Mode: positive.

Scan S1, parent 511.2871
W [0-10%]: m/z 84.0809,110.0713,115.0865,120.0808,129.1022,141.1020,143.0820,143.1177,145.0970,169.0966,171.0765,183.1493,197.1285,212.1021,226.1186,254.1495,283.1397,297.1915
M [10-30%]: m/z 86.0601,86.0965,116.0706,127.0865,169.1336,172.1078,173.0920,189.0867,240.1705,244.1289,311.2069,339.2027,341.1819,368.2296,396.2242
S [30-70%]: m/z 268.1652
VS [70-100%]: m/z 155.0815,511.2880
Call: Ion formula probably C23H39N6O7+. This spectrum alone may not be enough to confirm it. Estimated probability 0.64. Elutes at 106 s.
Fragment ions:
  84.0809 C5H10N+
  86.0601 C4H8NO+
  86.0965 C5H12N+
  115.0865 C5H11N2O+
  116.0706 C5H10NO2+
  127.0865 C6H11N2O+
  129.1022 C6H13N2O+
  141.1020 C7H13N2O+
  143.0820 C6H11N2O2+
  143.1177 C7H15N2O+
  155.0815 C7H11N2O2+
  169.0966 C8H13N2O2+
  169.1336 C9H17N2O+
  171.0765 C7H11N2O3+
  172.1078 C7H14N3O2+
  173.0920 C7H13N2O3+
  183.1493 C10H19N2O+
  189.0867 C7H13N2O4+
  197.1285 C10H17N2O2+
  212.1021 C9H14N3O3+
  226.1186 C10H16N3O3+
  240.1705 C12H22N3O2+
  244.1289 C10H18N3O4+
  254.1495 C12H20N3O3+
  268.1652 C13H22N3O3+
  283.1397 C12H19N4O4+
  339.2027 C16H27N4O4+ (C7H12N2O3 lost)
  341.1819 C15H25N4O5+ (C8H14N2O2 lost)
  368.2296 C17H30N5O4+ (C6H9NO3 lost)
  396.2242 C18H30N5O5+ (C5H9NO2 lost)
  511.2880 C23H39N6O7+ (precursor)

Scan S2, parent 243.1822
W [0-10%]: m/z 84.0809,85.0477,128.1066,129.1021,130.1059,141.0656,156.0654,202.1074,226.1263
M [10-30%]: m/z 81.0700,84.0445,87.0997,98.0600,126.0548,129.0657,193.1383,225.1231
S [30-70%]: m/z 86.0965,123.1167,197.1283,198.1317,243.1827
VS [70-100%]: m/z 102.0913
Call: Low-mass fragments fit 129.1021 C6H13N2O+, 129.0657 C5H9N2O2+, 126.0548 C6H8NO2+, 123.1167 C9H15+, 102.0913 C5H12NO+, 98.0600 C5H8NO+, 86.0965 C5H12N+, 84.0809 C5H10N+, 84.0445 C4H6NO+, 81.0700 C6H9+. No confident formula. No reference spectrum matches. Elutes at 85 s.

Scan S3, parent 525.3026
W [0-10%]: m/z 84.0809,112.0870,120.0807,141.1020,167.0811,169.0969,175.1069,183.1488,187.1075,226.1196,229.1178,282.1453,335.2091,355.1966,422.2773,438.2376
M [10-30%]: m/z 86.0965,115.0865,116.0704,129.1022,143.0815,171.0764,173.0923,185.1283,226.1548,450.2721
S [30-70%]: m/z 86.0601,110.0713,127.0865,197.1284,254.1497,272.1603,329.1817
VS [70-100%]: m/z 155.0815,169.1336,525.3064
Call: Precursor loses C2H5NO2 to 450.2721. Low-mass fragments fit 171.0764 C7H11N2O3+, 169.1336 C9H17N2O+, 155.0815 C7H11N2O2+, 143.0815 C6H11N2O2+, 129.1022 C6H13N2O+, 127.0865 C6H11N2O+, 120.0807 C8H10N+, 116.0704 C5H10NO2+, 115.0865 C5H11N2O+, 112.0870 C5H10N3+, 110.0713 C5H8N3+, 86.0965 C5H12N+, 86.0601 C4H8NO+, 84.0809 C5H10N+. Ranked ion formulas (unconfirmed): C24H41N6O7+, score 0.26. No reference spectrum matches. Elutes at 100 s.

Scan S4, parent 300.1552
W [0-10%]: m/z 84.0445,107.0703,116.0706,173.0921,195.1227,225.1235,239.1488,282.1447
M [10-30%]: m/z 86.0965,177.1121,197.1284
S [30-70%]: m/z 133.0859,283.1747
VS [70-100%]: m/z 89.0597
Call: Likely formula C13H21N3O5 ([M+H]+, ion C13H22N3O5+). Estimated probability 0.85. Elutes at 91 s.
Fragment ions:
  86.0965 C5H12N+
  89.0597 C4H9O2+
  116.0706 C5H10NO2+ (C8H12N2O3 lost)
  133.0859 C6H13O3+ (C7H9N3O2 lost)
  173.0921 C7H13N2O3+ (C6H9NO2 lost)
  177.1121 C8H17O4+ (C5H5N3O lost)
  195.1227 C8H19O5+ (C5H3N3 lost)
  197.1284 C10H17N2O2+ (C3H5NO3 lost)
  225.1235 C11H17N2O3+ (C2H5NO2 lost)
  282.1447 C13H20N3O4+ (H2O lost)

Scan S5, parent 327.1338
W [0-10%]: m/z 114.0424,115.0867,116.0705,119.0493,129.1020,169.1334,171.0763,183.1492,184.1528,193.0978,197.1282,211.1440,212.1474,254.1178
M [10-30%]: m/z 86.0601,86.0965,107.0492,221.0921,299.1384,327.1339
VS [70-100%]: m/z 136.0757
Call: [M+H]+ of C18H18N2O4; probably O=C1NC(Cc2ccc(O)cc2)C(=O)NC1Cc1ccc(O)cc1 or a near isomer. Estimated probability 0.77. Elutes at 96 s.
Fragment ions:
  86.0601 C4H8NO+
  86.0965 C5H12N+
  107.0492 C7H7O+
  136.0757 C8H10NO+ (C10H9NO3 lost)
  171.0763 C7H11N2O3+ (C11H8O lost)
  221.0921 C11H13N2O3+ (C7H6O lost)
  254.1178 C16H16NO2+ (C2H3NO2 lost)
  299.1384 C17H19N2O3+ (CO lost)
  327.1339 C18H19N2O4+ (precursor)
Possible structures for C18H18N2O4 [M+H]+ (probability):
  O=C1NC(Cc2ccc(O)cc2)C(=O)NC1Cc1ccc(O)cc1 (77%)
  none of these (23%)

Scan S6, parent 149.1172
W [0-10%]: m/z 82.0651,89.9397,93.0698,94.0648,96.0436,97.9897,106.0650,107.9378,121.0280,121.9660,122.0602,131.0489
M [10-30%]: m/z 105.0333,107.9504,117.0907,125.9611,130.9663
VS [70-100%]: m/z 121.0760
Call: Precursor loses CH4O to 117.0907. No confident formula. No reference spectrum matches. Elutes at 91 s.

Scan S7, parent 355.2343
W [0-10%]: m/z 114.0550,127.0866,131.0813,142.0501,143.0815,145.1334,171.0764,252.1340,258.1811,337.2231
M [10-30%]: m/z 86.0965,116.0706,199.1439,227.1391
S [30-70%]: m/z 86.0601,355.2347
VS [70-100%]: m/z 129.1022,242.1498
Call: Likely formula C17H30N4O4 ([M+H]+, ion C17H31N4O4+). Estimated probability 0.84. Elutes at 97 s.
Fragment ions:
  86.0601 C4H8NO+
  86.0965 C5H12N+
  114.0550 C5H8NO2+
  116.0706 C5H10NO2+
  127.0866 C6H11N2O+
  129.1022 C6H13N2O+
  143.0815 C6H11N2O2+
  171.0764 C7H11N2O3+ (C10H20N2O lost)
  199.1439 C10H19N2O2+ (C7H12N2O2 lost)
  227.1391 C11H19N2O3+ (C6H12N2O lost)
  242.1498 C11H20N3O3+ (C6H11NO lost)
  252.1340 C12H18N3O3+ (C5H13NO lost)
  258.1811 C12H24N3O3+ (C5H7NO lost)
  337.2231 C17H29N4O3+ (H2O lost)
  355.2347 C17H31N4O4+ (precursor)

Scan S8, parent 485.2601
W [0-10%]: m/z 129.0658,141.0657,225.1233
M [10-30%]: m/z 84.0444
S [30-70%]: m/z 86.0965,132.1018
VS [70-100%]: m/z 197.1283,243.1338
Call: Ion formula probably C22H37N4O8+. Estimated probability 0.90. Elutes at 112 s.
Fragment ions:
  84.0444 C4H6NO+
  86.0965 C5H12N+
  129.0658 C5H9N2O2+
  132.1018 C6H14NO2+
  141.0657 C6H9N2O2+
  197.1283 C10H17N2O2+
  225.1233 C11H17N2O3+
  243.1338 C11H19N2O4+

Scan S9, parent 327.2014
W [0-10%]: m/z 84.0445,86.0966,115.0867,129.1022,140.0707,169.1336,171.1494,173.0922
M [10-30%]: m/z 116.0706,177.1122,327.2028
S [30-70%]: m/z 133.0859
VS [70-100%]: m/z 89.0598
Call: heptaethylene glycol, OCCOCCOCCOCCOCCOCCOCCO; C14H30O8, [M+H]+. No standard was run. A better scan would help confirm this. Estimated probability 0.93. Elutes at 105 s.
Fragment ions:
  89.0598 C4H9O2+ (piece *CCOCCO)
  133.0859 C6H13O3+ (piece *CCOCCOCCO)
  177.1122 C8H17O4+ (piece *CCOCCOCCOCCO)
  327.2028 C14H31O8+ (precursor)
Possible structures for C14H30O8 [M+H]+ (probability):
  heptaethylene glycol, OCCOCCOCCOCCOCCOCCOCCO (93%)
  none of these (7%)

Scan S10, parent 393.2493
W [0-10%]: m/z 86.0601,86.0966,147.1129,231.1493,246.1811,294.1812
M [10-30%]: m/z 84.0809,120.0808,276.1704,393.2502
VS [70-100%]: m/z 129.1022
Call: [M+H]+ of C20H32N4O4; probably Phe-Lys-Val, CC(C)C(NC(=O)C(CCCCN)NC(=O)C(N)Cc1ccccc1)C(=O)O or a near isomer. Likely class: Polypeptides. Estimated probability 0.72. Elutes at 102 s.
Fragment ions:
  84.0809 C5H10N+
  86.0601 C4H8NO+
  86.0966 C5H12N+
  120.0808 C8H10N+
  129.1022 C6H13N2O+
  231.1493 C14H19N2O+ (C6H14N2O3 lost)
  246.1811 C11H24N3O3+ (C9H9NO lost)
  276.1704 C15H22N3O2+ (C5H11NO2 lost)
  294.1812 C15H24N3O3+ (C5H9NO lost)
  393.2502 C20H33N4O4+ (precursor)
Possible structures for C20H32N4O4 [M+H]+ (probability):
  Phe-Lys-Val, CC(C)C(NC(=O)C(CCCCN)NC(=O)C(N)Cc1ccccc1)C(=O)O (72%)
  none of these (28%)

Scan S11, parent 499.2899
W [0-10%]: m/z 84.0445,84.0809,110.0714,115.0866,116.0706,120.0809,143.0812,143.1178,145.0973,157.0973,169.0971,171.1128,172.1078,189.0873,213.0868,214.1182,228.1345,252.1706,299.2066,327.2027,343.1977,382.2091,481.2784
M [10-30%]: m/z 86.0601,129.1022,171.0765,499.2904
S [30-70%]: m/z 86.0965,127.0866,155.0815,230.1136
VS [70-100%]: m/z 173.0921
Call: Low-mass fragments fit 173.0921 C7H13N2O3+, 171.1128 C8H15N2O2+, 171.0765 C7H11N2O3+, 157.0973 C7H13N2O2+, 155.0815 C7H11N2O2+, 145.0973 C6H13N2O2+, 143.1178 C7H15N2O+, 143.0812 C6H11N2O2+, 129.1022 C6H13N2O+, 127.0866 C6H11N2O+, 115.0866 C5H11N2O+, 86.0965 C5H12N+, 86.0601 C4H8NO+. Ranked ion formulas (unconfirmed): C27H39N4O5+, score 0.31. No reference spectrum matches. Elutes at 107 s.

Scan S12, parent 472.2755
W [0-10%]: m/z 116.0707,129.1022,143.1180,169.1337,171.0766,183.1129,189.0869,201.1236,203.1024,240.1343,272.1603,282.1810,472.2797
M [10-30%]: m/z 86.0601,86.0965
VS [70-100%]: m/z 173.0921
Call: Ion formula probably C21H38N5O7+. This spectrum alone may not be enough to confirm it. Estimated probability 0.56. Elutes at 112 s.
Fragment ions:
  86.0601 C4H8NO+
  86.0965 C5H12N+
  116.0707 C5H10NO2+
  143.1180 C7H15N2O+
  171.0766 C7H11N2O3+
  173.0921 C7H13N2O3+
  183.1129 C9H15N2O2+
  189.0869 C7H13N2O4+
  203.1024 C8H15N2O4+
  272.1603 C12H22N3O4+
  282.1810 C14H24N3O3+ (C7H14N2O4 lost)
  472.2797 C21H38N5O7+ (precursor)

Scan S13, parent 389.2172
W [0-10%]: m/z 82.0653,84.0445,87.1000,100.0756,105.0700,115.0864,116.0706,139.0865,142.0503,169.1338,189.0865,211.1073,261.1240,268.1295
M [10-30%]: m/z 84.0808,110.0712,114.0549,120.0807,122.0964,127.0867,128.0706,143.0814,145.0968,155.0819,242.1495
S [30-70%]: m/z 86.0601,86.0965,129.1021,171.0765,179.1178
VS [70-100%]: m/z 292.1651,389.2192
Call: Ranked ion formulas (unconfirmed): C20H29N4O4+, score 0.62. The first would be C20H28N4O4 as [M+H]+. Under C20H29N4O4+: fragments: 292.1651 C15H22N3O3+, 268.1295 C12H18N3O4+, 242.1495 C11H20N3O3+, 211.1073 C10H15N2O3+, 189.0865 C7H13N2O4+, 179.1178 C10H15N2O+, 171.0765 C7H11N2O3+, 155.0819 C7H11N2O2+, 145.0968 C6H13N2O2+, 143.0814 C6H11N2O2+, 142.0503 C6H8NO3+, 139.0865 C7H11N2O+, 129.1021 C6H13N2O+, 128.0706 C6H10NO2+, 127.0867 C6H11N2O+, 122.0964 C8H12N+, 120.0807 C8H10N+, 115.0864 C5H11N2O+, 114.0549 C5H8NO2+, 110.0712 C5H8N3+, 105.0700 C8H9+, 100.0756 C5H10NO+, 86.0965 C5H12N+, 86.0601 C4H8NO+, 84.0808 C5H10N+, 84.0445 C4H6NO+, 82.0653 C5H8N+. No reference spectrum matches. Elutes at 108 s.

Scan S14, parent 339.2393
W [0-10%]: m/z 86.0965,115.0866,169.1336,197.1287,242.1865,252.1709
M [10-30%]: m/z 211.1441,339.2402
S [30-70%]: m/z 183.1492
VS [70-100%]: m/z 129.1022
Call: Ranked ion formulas (unconfirmed): C17H31N4O3+, score 0.62. The first would be C17H30N4O3 as [M+H]+. Under C17H31N4O3+: peaks explained: 252.1709 C13H22N3O2+, 242.1865 C12H24N3O2+, 211.1441 C11H19N2O2+, 183.1492 C10H19N2O+, 169.1336 C9H17N2O+, 129.1022 C6H13N2O+, 115.0866 C5H11N2O+, 86.0965 C5H12N+. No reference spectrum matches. Elutes at 106 s.

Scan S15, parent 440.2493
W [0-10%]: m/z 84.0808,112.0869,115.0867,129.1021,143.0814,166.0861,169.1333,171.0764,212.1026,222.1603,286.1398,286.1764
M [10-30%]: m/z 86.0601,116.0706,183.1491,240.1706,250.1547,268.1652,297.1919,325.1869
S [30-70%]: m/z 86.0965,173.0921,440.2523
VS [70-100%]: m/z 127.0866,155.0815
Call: [M+H]+ of C20H33N5O6; a weak lead is CC(C)CC(NC(=O)C1CCCN1C(=O)CN)C(=O)NCC(=O)N1CCCC1C(=O)O or something close to it. Estimated probability 0.55. Elutes at 101 s.
Fragment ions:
  86.0601 C4H8NO+
  86.0965 C5H12N+
  112.0869 C5H10N3+
  115.0867 C5H11N2O+
  116.0706 C5H10NO2+
  127.0866 C6H11N2O+
  129.1021 C6H13N2O+
  143.0814 C6H11N2O2+
  155.0815 C7H11N2O2+
  169.1333 C9H17N2O+
  171.0764 C7H11N2O3+
  173.0921 C7H13N2O3+
  183.1491 C10H19N2O+
  212.1026 C9H14N3O3+
  240.1706 C12H22N3O2+
  250.1547 C13H20N3O2+ (C7H14N2O4 lost)
  268.1652 C13H22N3O3+ (C7H12N2O3 lost)
  297.1919 C14H25N4O3+ (C6H9NO3 lost)
  325.1869 C15H25N4O4+ (C5H9NO2 lost)
  440.2523 C20H34N5O6+ (precursor)
Possible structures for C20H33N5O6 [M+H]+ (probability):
  CC(C)CC(NC(=O)C1CCCN1C(=O)CN)C(=O)NCC(=O)N1CCCC1C(=O)O (55%)
  CCC(C)C(NC(=O)C1CCCN1C(=O)CN)C(=O)NCC(=O)N1CCCC1C(=O)O (14%)
  none of these (31%)

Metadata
Species: Homo sapiens
MS platform: Q Exactive
Method: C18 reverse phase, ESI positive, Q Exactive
Material: tooth powder
Extract: methanol-water (1:1)
Clinical group: no disease reported
Title: phase2 1000 teeth
Repository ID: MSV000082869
